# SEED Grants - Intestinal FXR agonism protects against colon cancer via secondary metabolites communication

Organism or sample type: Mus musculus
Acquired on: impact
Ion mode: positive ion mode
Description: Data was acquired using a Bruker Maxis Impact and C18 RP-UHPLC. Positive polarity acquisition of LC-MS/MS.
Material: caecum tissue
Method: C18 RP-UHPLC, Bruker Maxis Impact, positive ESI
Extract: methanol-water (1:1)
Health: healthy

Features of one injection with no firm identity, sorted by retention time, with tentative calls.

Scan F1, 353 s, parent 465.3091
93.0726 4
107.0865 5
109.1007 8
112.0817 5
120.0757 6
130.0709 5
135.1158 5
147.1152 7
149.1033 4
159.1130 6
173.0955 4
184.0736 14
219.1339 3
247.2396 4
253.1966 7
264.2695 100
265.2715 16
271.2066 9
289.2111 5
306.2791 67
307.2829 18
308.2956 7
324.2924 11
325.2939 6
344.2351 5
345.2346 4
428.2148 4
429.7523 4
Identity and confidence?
Best ion formula, uncertain: C22H46N2O6P+.

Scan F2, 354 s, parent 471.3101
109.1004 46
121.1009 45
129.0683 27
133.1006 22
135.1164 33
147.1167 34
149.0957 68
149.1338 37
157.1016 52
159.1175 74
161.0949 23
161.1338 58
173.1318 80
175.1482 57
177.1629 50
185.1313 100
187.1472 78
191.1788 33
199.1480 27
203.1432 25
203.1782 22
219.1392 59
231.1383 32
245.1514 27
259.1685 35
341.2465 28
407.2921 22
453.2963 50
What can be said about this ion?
Ion C29H43O5+, likely [M+H]+ of C29H42O5; structure open.
Peak formulas, by exact mass: 109.1004 C8H13+ | 121.1009 C9H13+ | 133.1006 C10H13+ | 135.1164 C10H15+ | 147.1167 C11H15+ | 149.0957 C10H13O+ | 157.1016 C12H13+ | 159.1175 C12H15+ | 161.0949 C11H13O+ | 173.1318 C13H17+ | 175.1482 C13H19+ | 177.1629 C13H21+ | 185.1313 C14H17+ | 187.1472 C14H19+ | 191.1788 C14H23+ | 199.1480 C15H19+ | 203.1432 C14H19O+ | 203.1782 C15H23+ | 231.1383 C15H19O2+ | 259.1685 C17H23O2+ | 341.2465 C23H33O2+ | 407.2921 C28H39O2+

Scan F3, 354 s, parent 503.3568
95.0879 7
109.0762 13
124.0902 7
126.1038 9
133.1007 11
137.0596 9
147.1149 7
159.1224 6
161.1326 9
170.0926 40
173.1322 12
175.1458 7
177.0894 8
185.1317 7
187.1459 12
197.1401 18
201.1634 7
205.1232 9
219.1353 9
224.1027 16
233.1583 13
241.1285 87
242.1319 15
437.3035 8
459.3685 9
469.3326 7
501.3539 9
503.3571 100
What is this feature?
Best ion formula, uncertain: C28H47N4O4+. A better scan would help confirm this.
Peak formulas, by exact mass: 109.0762 C6H9N2+ | 133.1007 C10H13+ | 137.0596 C8H9O2+ | 161.1326 C12H17+ | 170.0926 C7H12N3O2+ | 173.1322 C13H17+ | 185.1317 C14H17+ | 197.1401 C9H17N4O+ | 201.1634 C15H21+ | 224.1027 C10H14N3O3+ | 241.1285 C10H17N4O3+ | 459.3685 C27H47N4O2+
Candidates for C28H46N4O4 [M+H]+, with the chance of each: CCCCCC=CCC=CCCCCCCCC(=O)NCCC(=O)NC(Cc1cncn1C)C(=O)O (in silico), p=14% | none of these, p=86%

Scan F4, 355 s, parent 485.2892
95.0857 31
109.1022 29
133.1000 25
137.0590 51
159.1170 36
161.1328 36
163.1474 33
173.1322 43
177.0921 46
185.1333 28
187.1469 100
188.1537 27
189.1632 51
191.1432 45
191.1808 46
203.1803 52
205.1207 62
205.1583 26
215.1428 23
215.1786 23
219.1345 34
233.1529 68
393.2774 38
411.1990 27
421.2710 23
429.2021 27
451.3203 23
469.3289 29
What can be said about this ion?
Best ion formula, uncertain: C29H41O6+.
Peak formulas, by exact mass: 95.0857 C7H11+ | 133.1000 C10H13+ | 137.0590 C8H9O2+ | 159.1170 C12H15+ | 161.1328 C12H17+ | 163.1474 C12H19+ | 173.1322 C13H17+ | 187.1469 C14H19+ | 189.1632 C14H21+ | 191.1432 C13H19O+ | 205.1583 C14H21O+ | 215.1428 C15H19O+ | 215.1786 C16H23+ | 233.1529 C15H21O2+ | 393.2774 C27H37O2+

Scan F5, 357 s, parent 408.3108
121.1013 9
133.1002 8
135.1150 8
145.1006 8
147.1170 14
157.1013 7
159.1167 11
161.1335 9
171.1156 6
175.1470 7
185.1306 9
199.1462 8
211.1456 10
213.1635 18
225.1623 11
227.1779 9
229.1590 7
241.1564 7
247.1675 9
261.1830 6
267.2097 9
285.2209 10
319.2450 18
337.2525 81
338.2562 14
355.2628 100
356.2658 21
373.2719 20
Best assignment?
[M+NH4]+ of C24H38O4; a weak lead is 7alpha-hydroxy-3-oxo-5beta-cholan-24-oate, CC(CCC(=O)O)C1CCC2C3C(O)CC4CC(=O)CCC4(C)C3CCC12C or something close to it. Class: Steroids and steroid derivatives.
Peak formulas, by exact mass: 121.1013 C9H13+ | 133.1002 C10H13+ | 145.1006 C11H13+ | 147.1170 C11H15+ | 157.1013 C12H13+ | 159.1167 C12H15+ | 171.1156 C13H15+ | 175.1470 C13H19+ | 213.1635 C16H21+ | 337.2525 C24H33O+ | 355.2628 C24H35O2+ | 373.2719 C24H37O3+
Candidates for C24H38O4 [M+NH4]+, with the chance of each: 7alpha-hydroxy-3-oxo-5beta-cholan-24-oate, CC(CCC(=O)O)C1CCC2C3C(O)CC4CC(=O)CCC4(C)C3CCC12C, p=40% | 12alpha-hydroxy-3-oxo-5beta-cholan-24-oate, CC(CCC(=O)O)C1CCC2C3CCC4CC(=O)CCC4(C)C3CC(O)C12C, p=24% | 3beta-Hydroxy-11-oxo-5beta-cholan-24-oic Acid, CC(CCC(=O)O)C1CCC2C3CCC4CC(O)CCC4(C)C3C(=O)CC12C, p=6% | CC(CCC(=O)O)C1CCC2C3CC(=O)C4CC(O)CCC4(C)C3CCC12C, p=5% | none of these, p=25%

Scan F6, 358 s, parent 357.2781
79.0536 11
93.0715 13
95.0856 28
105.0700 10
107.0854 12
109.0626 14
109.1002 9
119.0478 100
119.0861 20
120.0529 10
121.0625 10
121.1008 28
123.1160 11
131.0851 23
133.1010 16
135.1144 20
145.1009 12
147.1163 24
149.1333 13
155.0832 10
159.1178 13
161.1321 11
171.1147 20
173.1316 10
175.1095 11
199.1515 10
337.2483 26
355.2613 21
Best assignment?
Composition C24H37O2+; not identified further. Possibly formed in the source.

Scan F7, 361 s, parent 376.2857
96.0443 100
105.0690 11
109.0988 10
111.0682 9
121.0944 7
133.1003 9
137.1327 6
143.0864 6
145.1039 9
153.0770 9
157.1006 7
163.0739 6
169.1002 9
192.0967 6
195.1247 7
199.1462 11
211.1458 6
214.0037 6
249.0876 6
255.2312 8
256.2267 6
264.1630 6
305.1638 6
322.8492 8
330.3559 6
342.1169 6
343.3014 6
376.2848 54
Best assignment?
Best ion formula, uncertain: C23H38NO3+. A better scan would help confirm this.
Peak formulas, by exact mass: 96.0443 C5H6NO+ | 105.0690 C8H9+ | 133.1003 C10H13+ | 137.1327 C10H17+ | 157.1006 C12H13+ | 169.1002 C13H13+ | 255.2312 C16H31O2+ | 256.2267 C15H30NO2+ | 376.2848 C23H38NO3+ (precursor)
Candidates for C23H34O3 [M+NH4]+, with the chance of each: Pregnenolone acetate, CC(=O)OC1CCC2(C)C(=CCC3C2CCC2(C)C(C(C)=O)CCC32)C1, p=20% | none of these, p=80%

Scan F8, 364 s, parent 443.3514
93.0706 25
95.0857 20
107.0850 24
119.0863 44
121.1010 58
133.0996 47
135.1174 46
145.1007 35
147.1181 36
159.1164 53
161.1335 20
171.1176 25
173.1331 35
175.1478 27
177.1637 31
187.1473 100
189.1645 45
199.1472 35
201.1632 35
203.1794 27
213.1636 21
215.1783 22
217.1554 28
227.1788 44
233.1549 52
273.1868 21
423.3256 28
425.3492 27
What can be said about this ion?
Ion C29H47O3+, likely [M+H]+ of C29H46O3; structure open.
Peak formulas, by exact mass: 93.0706 C7H9+ | 95.0857 C7H11+ | 107.0850 C8H11+ | 119.0863 C9H11+ | 121.1010 C9H13+ | 135.1174 C10H15+ | 145.1007 C11H13+ | 159.1164 C12H15+ | 173.1331 C13H17+ | 175.1478 C13H19+ | 177.1637 C13H21+ | 187.1473 C14H19+ | 199.1472 C15H19+ | 201.1632 C15H21+ | 203.1794 C15H23+ | 213.1636 C16H21+ | 215.1783 C16H23+ | 227.1788 C17H23+

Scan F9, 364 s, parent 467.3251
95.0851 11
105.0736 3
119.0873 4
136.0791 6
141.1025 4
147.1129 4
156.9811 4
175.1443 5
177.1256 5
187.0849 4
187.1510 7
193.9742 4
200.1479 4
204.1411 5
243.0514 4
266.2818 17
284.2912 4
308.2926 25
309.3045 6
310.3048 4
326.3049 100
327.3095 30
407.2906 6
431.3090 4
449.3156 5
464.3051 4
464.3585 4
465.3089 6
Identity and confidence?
A weak lead: PE-Cer 20:0;O2, C22H47N2O6P, [M+H]+.
Peak formulas, by exact mass: 95.0851 C7H11+ | 141.1025 C7H13N2O+ | 147.1129 C6H15N2O2+ | 175.1443 C8H19N2O2+ | 326.3049 C20H40NO2+ | 407.2906 C21H44O5P+

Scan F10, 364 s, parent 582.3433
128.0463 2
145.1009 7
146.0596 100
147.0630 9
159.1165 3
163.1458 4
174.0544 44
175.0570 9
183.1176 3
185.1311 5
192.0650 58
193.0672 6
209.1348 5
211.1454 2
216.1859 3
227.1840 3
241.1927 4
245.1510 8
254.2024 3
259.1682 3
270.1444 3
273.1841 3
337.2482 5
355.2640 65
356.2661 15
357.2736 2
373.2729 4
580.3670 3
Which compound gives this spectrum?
Ion C34H48NO7+, likely [M+H]+ of C34H47NO7; structure open. Class: Steroids and steroid derivatives. A better scan would help confirm this.
Peak formulas, by exact mass: 145.1009 C11H13+ | 146.0596 C9H8NO+ | 174.0544 C10H8NO2+ | 192.0650 C10H10NO3+ | 355.2640 C24H35O2+
Candidates for C34H47NO7 [M+H]+, with the chance of each: CC(CCC(=O)O)C1CCC2C3C(O)CC4CC(OC(=O)CC5C(=O)Nc6ccccc65)CCC4(C)C3CC(O)C12C (in silico), p=13% | none of these, p=87%

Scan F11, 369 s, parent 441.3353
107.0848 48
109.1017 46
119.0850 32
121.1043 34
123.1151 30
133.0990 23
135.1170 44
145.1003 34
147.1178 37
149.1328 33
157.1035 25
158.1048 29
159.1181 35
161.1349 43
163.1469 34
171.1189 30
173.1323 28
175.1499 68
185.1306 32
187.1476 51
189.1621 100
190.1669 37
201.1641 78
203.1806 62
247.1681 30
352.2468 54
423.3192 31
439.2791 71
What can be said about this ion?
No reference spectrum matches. No confident formula. Fragments with one fitting formula: 173.1323 C13H17+, 149.1328 C11H17+, 145.1003 C11H13+, 135.1170 C10H15+, 119.0850 C9H11+, 109.1017 C8H13+, 107.0848 C8H11+.

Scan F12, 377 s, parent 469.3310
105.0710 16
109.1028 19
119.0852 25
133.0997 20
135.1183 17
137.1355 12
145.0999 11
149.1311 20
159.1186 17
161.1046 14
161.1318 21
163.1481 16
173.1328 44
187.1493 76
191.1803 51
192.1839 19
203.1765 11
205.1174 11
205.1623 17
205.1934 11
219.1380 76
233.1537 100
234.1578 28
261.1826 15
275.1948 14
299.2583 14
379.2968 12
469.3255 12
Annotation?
Composition C30H45O4+; not identified further.

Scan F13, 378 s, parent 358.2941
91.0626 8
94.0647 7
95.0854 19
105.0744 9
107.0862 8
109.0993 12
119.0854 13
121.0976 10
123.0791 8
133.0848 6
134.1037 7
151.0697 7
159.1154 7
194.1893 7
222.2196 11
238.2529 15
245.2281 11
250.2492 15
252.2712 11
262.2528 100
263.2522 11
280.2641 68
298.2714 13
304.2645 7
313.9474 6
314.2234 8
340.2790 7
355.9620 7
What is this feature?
Best ion formula, uncertain: C20H40NO4+.
Peak formulas, by exact mass: 94.0647 C6H8N+ | 95.0854 C7H11+ | 107.0862 C8H11+ | 119.0854 C9H11+ | 194.1893 C13H24N+ | 238.2529 C16H32N+ | 262.2528 C18H32N+ | 280.2641 C18H34NO+

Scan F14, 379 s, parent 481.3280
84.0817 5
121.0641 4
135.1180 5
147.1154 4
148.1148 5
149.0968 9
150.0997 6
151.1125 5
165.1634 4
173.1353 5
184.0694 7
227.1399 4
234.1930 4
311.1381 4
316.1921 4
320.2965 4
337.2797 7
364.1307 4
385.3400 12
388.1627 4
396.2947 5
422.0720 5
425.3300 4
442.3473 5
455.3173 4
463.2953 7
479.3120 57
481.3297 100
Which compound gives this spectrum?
Composition C29H46NaO4+; not identified further. This ion alone may not settle the call.

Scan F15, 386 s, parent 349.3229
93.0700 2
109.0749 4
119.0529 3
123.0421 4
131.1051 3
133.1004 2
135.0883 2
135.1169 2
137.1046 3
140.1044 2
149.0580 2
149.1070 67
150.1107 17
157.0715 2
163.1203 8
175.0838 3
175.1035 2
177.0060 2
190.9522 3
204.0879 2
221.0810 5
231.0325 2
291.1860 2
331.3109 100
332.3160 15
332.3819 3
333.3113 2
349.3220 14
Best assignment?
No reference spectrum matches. No confident formula. Mass differences fit H2O to 331.3109. Fragments with one fitting formula: 149.1070 C9H13N2+.

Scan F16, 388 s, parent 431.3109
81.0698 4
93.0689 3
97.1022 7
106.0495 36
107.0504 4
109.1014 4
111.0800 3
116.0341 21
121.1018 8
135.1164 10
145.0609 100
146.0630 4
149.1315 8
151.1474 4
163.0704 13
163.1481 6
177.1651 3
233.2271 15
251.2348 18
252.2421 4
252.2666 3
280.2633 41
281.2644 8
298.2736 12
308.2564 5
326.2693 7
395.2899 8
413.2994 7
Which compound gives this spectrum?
[M+H]+ of C22H42N2O6; a weak lead is N-3-hydroxy-13-methyl-hexadecanoyl glycyl-serine, CC(C)CCCCCCCCCCCC(O)CC(=O)NCC(=O)NC(CO)C(=O)O or something close to it.
Peak formulas, by exact mass: 81.0698 C6H9+ | 106.0495 C3H8NO3+ | 116.0341 C4H6NO3+ | 121.1018 C9H13+ | 135.1164 C10H15+ | 145.0609 C5H9N2O3+ | 149.1315 C11H17+ | 163.0704 C5H11N2O4+ | 163.1481 C12H19+ | 280.2633 C18H34NO+ | 298.2736 C18H36NO2+ | 326.2693 C19H36NO3+ | 395.2899 C22H39N2O4+ | 413.2994 C22H41N2O5+
Candidates for C22H42N2O6 [M+H]+, with the chance of each: N-3-hydroxy-13-methyl-hexadecanoyl glycyl-serine, CC(C)CCCCCCCCCCCC(O)CC(=O)NCC(=O)NC(CO)C(=O)O, p=64% | CCCCCCCCCCCCCCC(O)CC(=O)NCC(=O)NC(CO)C(=O)O (in silico), p=4% | none of these, p=32%

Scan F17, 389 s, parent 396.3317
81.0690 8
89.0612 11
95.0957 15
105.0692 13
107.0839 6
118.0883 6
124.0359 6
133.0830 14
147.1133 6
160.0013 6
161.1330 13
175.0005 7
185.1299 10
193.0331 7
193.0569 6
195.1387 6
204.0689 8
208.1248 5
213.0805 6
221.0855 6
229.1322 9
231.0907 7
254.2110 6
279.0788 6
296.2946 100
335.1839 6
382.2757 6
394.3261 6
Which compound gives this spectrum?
Best ion formula, uncertain: C20H46NO6+. This spectrum alone may not be enough to confirm it.
Peak formulas, by exact mass: 81.0690 C6H9+ | 105.0692 C8H9+ | 161.1330 C12H17+ | 296.2946 C19H38NO+

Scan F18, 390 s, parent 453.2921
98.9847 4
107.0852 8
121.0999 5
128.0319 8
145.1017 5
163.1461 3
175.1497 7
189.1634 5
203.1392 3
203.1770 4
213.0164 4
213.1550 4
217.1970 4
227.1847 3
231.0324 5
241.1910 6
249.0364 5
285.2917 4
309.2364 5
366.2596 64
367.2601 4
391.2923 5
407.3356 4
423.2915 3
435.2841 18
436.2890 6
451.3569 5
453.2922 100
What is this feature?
[M+Na]+ of C22H42N2O6; a weak lead is N-3-hydroxy-13-methyl-hexadecanoyl glycyl-serine, CC(C)CCCCCCCCCCCC(O)CC(=O)NCC(=O)NC(CO)C(=O)O or something close to it. This ion alone may not settle the call.
Peak formulas, by exact mass: 107.0852 C8H11+ | 128.0319 C3H7NNaO3+ | 145.1017 C11H13+ | 189.1634 C14H21+ | 203.1392 C9H19N2O3+ | 241.1910 C13H25N2O2+ | 366.2596 C19H37NNaO4+ | 391.2923 C21H40N2NaO3+ | 435.2841 C22H40N2NaO5+ | 453.2922 C22H42N2NaO6+ (precursor)

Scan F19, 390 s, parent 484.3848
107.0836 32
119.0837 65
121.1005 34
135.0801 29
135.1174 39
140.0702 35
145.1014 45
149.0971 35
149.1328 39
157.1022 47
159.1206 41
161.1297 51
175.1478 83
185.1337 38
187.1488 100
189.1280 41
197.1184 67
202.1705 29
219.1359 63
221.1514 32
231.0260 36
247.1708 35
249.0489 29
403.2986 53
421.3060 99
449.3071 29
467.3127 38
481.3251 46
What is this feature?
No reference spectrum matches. No confident formula. Fragments with one fitting formula: 149.1328 C11H17+, 145.1014 C11H13+, 140.0702 C7H10NO2+, 135.0801 C9H11O+, 121.1005 C9H13+.
